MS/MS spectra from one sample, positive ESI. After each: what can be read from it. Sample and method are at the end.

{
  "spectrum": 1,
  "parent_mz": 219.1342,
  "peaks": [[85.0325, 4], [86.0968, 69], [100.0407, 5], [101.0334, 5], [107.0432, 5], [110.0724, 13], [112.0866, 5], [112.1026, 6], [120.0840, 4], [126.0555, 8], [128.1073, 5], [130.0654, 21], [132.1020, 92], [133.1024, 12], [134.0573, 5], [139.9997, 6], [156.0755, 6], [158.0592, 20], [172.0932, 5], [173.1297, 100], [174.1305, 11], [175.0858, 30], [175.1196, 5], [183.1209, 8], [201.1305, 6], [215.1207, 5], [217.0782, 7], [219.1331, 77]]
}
Composition C9H19N2O4+; not identified further. This scan alone may not settle the call. tR 33 s.
Assigned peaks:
  86.0968 = C5H12N+
  101.0334 = C3H5N2O2+
  126.0555 = C6H8NO2+ (loss of C3H11NO2)
  128.1073 = C7H14NO+ (loss of C2H5NO3)
  130.0654 = C9H8N+ (loss of H11NO4)
  132.1020 = C6H14NO2+ (loss of C3H5NO2)
  219.1331 = C9H19N2O4+ (precursor)

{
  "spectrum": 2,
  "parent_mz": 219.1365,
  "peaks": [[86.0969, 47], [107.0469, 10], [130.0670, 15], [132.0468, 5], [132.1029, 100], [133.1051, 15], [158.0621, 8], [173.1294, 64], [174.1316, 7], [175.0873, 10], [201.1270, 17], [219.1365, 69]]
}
Precursor loses CH2O2 to 173.1294. Small ions: 86.0969 C5H12N+. No confident formula. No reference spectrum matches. tR 32 s.

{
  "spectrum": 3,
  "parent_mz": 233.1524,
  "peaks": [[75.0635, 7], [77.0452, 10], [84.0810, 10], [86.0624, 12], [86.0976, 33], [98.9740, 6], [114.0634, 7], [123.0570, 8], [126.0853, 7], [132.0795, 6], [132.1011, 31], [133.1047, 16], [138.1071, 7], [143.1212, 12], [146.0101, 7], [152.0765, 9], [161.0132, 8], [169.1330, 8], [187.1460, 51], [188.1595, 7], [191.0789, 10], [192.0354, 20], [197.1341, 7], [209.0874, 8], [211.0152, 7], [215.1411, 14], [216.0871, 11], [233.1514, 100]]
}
Precursor loses H2O to 215.1411, CH2O2 to 187.1460. Small ions: 84.0810 C5H10N+. No confident formula. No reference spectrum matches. tR 32 s.

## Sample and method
Acquired on: maXis
Run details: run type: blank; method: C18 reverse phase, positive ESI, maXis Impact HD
Dataset: HMP cultures full set
